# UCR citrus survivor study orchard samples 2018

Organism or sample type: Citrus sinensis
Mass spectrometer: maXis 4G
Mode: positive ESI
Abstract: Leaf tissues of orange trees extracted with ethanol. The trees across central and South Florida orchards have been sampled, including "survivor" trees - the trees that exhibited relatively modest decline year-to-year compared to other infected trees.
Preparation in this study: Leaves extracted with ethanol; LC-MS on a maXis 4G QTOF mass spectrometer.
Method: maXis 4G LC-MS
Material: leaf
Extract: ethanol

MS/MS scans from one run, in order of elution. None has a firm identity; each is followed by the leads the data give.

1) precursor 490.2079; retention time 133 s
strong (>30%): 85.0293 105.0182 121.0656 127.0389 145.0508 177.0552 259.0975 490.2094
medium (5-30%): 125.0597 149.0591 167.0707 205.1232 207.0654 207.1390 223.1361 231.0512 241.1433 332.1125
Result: Likely formula C25H31NO9 ([M+H]+, ion C25H32NO9+). This scan alone may not settle the call. Confidence 0.78.
Annotated peaks: 490.2094 C25H32NO9+ (precursor) | 332.1125 C17H18NO6+ | 259.0975 C15H15O4+ | 241.1433 C13H21O4+ | 223.1361 C16H17N+• | 207.1390 C13H19O2+ | 207.0654 C11H11O4+ | 205.1232 C13H17O2+ | 177.0552 C10H9O3+ | 167.0707 C9H11O3+ | 149.0591 C9H9O2+ | 127.0389 C6H7O3+ | 125.0597 C7H9O2+ | 121.0656 C8H9O+ | 105.0182 C3H5O4+ | 85.0293 C4H5O2+
Structure candidates for C25H31NO9 [M+H]+, most likely first: CNCCc1ccc(OC2OC(COC(=O)C=Cc3ccc(O)c(OC)c3)C(O)C(O)C2O)cc1 (in silico) 0.13 | other 0.87

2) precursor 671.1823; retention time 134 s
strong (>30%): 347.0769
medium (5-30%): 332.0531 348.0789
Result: Likely formula C29H34O18 ([M+H]+, ion C29H35O18+). Confidence 0.98.
Annotated peaks: 347.0769 C17H15O8+ | 332.0531 C16H12O8+•
Structure candidates for C29H34O18 [M+H]+, most likely first: COc1cc(-c2oc3cc(O)c(OC)c(O)c3c(=O)c2OC2OC(COC3OC(CO)C(O)C(O)C3O)C(O)C(O)C2O)ccc1O 0.08 | Limocitrin 3-O-sophoroside, COc1cc(-c2oc3c(OC)c(O)cc(O)c3c(=O)c2OC2OC(CO)C(O)C(O)C2OC2OC(CO)C(O)C(O)C2O)ccc1O 0.03 | COc1cc(-c2oc3c(OC)c(O)cc(O)c3c(=O)c2OC2OC(COC3OC(CO)C(O)C(O)C3O)C(O)C(O)C2O)ccc1O (in silico) 0.03 | other 0.86

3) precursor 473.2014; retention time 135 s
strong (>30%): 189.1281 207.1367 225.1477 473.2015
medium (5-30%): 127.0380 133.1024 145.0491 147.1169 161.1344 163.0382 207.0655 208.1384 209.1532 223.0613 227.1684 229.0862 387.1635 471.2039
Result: Likely formula C22H32O11 ([M+H]+, ion C22H33O11+). Confidence 0.73.
Annotated peaks: 473.2015 C22H33O11+ (precursor) | 387.1635 C18H27O9+ | 229.0862 C14H13O3+ | 225.1477 C13H21O3+ | 209.1532 C13H21O2+ | 207.0655 C11H11O4+ | 189.1281 C13H17O+ | 163.0382 C9H7O3+ | 147.1169 C11H15+ | 145.0491 C6H9O4+ | 127.0380 C6H7O3+

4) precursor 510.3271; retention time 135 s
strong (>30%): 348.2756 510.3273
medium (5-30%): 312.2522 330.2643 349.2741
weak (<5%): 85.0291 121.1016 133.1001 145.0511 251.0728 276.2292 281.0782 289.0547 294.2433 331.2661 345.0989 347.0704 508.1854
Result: Ion formula probably C24H48NO10+. Confidence 0.60.
Annotated peaks: 510.3273 C24H48NO10+ (precursor) | 349.2741 C22H37O3+ | 348.2756 C18H38NO5+ | 330.2643 C18H36NO4+ | 312.2522 C18H34NO3+ | 121.1016 C9H13+ | 85.0291 C4H5O2+
Structure candidates for C24H47NO10 [M+H]+, most likely first: CCCCCCCCCCCCNC1C(CO)OC(OC2OC(CO)C(O)C(O)C2O)C(O)C1O 0.08 | CCCCCCCCCCCCNC1OC(CO)C(OC2OC(CO)C(O)C(O)C2O)C(O)C1O 0.04 | other 0.88

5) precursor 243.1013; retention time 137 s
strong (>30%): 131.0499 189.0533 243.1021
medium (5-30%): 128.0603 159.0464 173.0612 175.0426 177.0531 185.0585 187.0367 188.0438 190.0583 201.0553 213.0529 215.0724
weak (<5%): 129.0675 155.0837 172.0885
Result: The ion is C15H15O3+. This scan alone may not settle the call.

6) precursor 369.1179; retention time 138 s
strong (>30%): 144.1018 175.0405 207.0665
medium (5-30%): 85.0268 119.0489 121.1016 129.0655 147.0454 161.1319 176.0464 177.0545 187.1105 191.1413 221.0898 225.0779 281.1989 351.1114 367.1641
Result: The ion is C17H21O9+.

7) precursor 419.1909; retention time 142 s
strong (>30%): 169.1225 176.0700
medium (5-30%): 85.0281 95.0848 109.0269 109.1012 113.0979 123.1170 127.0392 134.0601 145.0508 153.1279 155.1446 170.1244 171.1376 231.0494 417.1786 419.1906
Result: Likely formula C19H30O10 ([M+H]+, ion C19H31O10+). This scan alone may not settle the call. Confidence 0.71.
Annotated peaks: 419.1906 C19H31O10+ (precursor) | 231.0494 C9H11O7+ | 171.1376 C10H19O2+ | 169.1225 C10H17O2+ | 153.1279 C10H17O+ | 127.0392 C6H7O3+ | 123.1170 C9H15+ | 109.1012 C8H13+ | 95.0848 C7H11+ | 85.0281 C4H5O2+

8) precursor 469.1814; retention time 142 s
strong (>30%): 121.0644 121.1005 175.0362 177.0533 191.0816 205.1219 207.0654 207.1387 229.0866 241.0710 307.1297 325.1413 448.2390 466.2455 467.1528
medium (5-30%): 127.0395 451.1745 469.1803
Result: Neutral losses: C6H10O5 to 307.1297. Small ions: 127.0395 C6H7O3+, 121.1005 C9H13+. Formula: undetermined. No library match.

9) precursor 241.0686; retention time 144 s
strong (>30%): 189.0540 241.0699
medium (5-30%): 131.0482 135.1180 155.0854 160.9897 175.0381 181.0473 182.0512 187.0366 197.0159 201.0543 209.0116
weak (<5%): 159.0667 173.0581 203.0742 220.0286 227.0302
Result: Neutral losses: 3 H2O to 187.0366, C2H4O2 to 181.0473. Small ions: 155.0854 C12H11+. Formula: undetermined. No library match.

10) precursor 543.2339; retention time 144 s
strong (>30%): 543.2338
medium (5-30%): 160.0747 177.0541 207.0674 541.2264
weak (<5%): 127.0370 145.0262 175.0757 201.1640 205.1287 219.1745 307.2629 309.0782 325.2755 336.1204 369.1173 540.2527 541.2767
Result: Ion formula probably C28H35N2O9+. Confidence 0.55.
Annotated peaks: 369.1173 C17H21O9+ | 336.1204 C17H20O7+• | 219.1745 C15H23O+ | 207.0674 C14H9NO+• | 201.1640 C15H21+ | 177.0541 C10H9O3+ | 175.0757 C11H11O2+ | 160.0747 C10H10NO+

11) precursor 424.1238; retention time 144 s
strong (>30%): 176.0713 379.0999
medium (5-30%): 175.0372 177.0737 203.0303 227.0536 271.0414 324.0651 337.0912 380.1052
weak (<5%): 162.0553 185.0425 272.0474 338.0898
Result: Ion formula probably C19H22NO10+. This scan alone may not settle the call.

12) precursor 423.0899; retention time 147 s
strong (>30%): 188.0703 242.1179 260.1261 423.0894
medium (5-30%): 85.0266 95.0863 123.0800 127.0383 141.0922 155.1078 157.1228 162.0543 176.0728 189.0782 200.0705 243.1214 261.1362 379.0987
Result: Ion formula probably C17H20NaO11+.

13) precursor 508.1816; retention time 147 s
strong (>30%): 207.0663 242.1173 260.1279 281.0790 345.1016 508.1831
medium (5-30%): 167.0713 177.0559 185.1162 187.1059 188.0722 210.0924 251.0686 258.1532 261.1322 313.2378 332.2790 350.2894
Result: The ion is C24H30NO11+. This scan alone may not settle the call.

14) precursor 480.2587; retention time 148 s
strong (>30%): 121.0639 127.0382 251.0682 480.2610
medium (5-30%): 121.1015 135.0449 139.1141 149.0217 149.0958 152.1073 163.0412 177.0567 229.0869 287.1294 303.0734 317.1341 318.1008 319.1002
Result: The ion is C25H38NO8+. This scan alone may not settle the call.

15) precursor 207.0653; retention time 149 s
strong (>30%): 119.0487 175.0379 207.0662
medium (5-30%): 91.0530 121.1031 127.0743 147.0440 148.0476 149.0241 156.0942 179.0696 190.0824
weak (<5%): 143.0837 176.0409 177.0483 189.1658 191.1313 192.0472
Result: The ion is C11H11O4+. This scan alone may not settle the call. Confidence 0.98.
Annotated peaks: 207.0662 C11H11O4+ (precursor) | 179.0696 C10H11O3+ | 175.0379 C10H7O3+ | 149.0241 C8H5O3+ | 147.0440 C9H7O2+ | 119.0487 C8H7O+

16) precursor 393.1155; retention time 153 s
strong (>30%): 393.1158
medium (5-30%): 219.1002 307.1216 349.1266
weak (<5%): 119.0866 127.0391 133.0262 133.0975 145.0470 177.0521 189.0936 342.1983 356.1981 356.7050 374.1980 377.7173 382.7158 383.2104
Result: Neutral losses: CO2 to 349.1266. Small ions: 127.0391 C6H7O3+. Formula: undetermined. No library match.

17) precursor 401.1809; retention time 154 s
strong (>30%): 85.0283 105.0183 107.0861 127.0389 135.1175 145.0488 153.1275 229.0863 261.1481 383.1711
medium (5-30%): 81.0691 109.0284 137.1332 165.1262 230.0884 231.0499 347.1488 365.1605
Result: Likely formula C19H28O9 ([M+H]+, ion C19H29O9+). Confidence 0.90.
Annotated peaks: 383.1711 C19H27O8+ | 365.1605 C19H25O7+ | 347.1488 C19H23O6+ | 261.1481 C16H21O3+ | 231.0499 C9H11O7+ | 153.1275 C10H17O+ | 145.0488 C6H9O4+ | 137.1332 C10H17+ | 135.1175 C10H15+ | 127.0389 C6H7O3+ | 109.0284 C6H5O2+ | 107.0861 C8H11+ | 105.0183 C3H5O4+ | 85.0283 C4H5O2+ | 81.0691 C6H9+

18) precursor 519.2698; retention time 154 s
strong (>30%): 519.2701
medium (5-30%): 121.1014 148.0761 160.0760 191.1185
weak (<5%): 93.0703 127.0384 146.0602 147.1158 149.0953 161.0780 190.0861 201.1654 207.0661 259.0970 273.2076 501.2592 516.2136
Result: Likely formula C27H38N2O8 ([M+H]+, ion C27H39N2O8+). Confidence 0.73.
Annotated peaks: 519.2701 C27H39N2O8+ (precursor) | 501.2592 C27H37N2O7+ | 273.2076 C18H27NO+• | 259.0970 C15H15O4+ | 207.0661 C11H11O4+ | 191.1185 C11H15N2O+ | 190.0861 C11H12NO2+ | 160.0760 C10H10NO+ | 149.0953 C10H13O+ | 148.0761 C9H10NO+ | 146.0602 C9H8NO+ | 127.0384 C6H7O3+ | 121.1014 C9H13+ | 93.0703 C7H9+

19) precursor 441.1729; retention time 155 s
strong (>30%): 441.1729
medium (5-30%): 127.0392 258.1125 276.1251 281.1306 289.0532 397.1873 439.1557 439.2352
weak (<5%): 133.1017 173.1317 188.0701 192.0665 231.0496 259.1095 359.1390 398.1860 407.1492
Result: The ion is C19H30NaO10+. This scan alone may not settle the call.

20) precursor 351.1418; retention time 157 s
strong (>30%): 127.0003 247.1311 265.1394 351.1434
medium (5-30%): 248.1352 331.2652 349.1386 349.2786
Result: Ion formula probably C16H24NaO7+. This scan alone may not settle the call. Confidence 0.81.
Annotated peaks: 351.1434 C16H24NaO7+ (precursor) | 247.1311 C13H20NaO3+ | 127.0003 C3H4NaO4+

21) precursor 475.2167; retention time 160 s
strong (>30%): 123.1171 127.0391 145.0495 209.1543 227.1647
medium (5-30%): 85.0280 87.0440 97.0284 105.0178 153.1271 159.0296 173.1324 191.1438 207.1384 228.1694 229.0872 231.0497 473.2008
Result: Likely formula C22H34O11 ([M+H]+, ion C22H35O11+). Confidence 0.87.
Annotated peaks: 231.0497 C9H11O7+ | 227.1647 C13H23O3+ | 209.1543 C13H21O2+ | 207.1384 C13H19O2+ | 191.1438 C13H19O+ | 173.1324 C13H17+ | 159.0296 C6H7O5+ | 153.1271 C10H17O+ | 145.0495 C6H9O4+ | 127.0391 C6H7O3+ | 123.1171 C9H15+ | 105.0178 C3H5O4+ | 97.0284 C5H5O2+ | 87.0440 C4H7O2+ | 85.0280 C4H5O2+

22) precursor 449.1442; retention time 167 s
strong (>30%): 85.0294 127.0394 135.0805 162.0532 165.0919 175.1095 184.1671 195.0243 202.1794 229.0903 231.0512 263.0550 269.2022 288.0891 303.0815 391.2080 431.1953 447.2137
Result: The ion is C22H25O10+. This scan alone may not settle the call. Some main peaks are unassigned, so the spectrum may be mixed.

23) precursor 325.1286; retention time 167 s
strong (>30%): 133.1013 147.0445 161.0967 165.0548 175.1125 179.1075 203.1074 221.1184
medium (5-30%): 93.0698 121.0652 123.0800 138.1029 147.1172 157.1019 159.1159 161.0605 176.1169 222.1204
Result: Likely formula C16H20O7 ([M+H]+, ion C16H21O7+). Confidence 0.83.
Annotated peaks: 203.1074 C13H15O2+ | 179.1075 C11H15O2+ | 175.1125 C12H15O+ | 165.0548 C9H9O3+ | 161.0967 C11H13O+ | 161.0605 C10H9O2+ | 159.1159 C12H15+ | 157.1019 C12H13+ | 147.1172 C11H15+ | 147.0445 C9H7O2+ | 133.1013 C10H13+ | 123.0800 C8H11O+ | 121.0652 C8H9O+ | 93.0698 C7H9+

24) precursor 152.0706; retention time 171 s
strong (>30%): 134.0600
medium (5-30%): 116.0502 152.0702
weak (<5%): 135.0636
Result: Tentatively N-Methylanthranilic Acid, CNc1ccccc1C(=O)O (C8H9NO2, [M+H]+). Confidence 0.53.
Annotated peaks: 152.0702 C8H10NO2+ (precursor) | 134.0600 C8H8NO+ | 116.0502 C8H6N+
Structure candidates for C8H9NO2 [M+H]+, most likely first: N-Methylanthranilic Acid, CNc1ccccc1C(=O)O 0.53 | 1,3-dihydroindole-2,2-diol, OC1(O)Cc2ccccc2N1 0.05 | other 0.42

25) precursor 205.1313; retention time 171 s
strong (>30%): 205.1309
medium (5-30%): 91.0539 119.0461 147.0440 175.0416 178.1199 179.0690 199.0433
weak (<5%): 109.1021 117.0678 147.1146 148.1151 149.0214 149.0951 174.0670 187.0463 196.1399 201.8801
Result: The ion is C10H18N2NaO+. This scan alone may not settle the call.
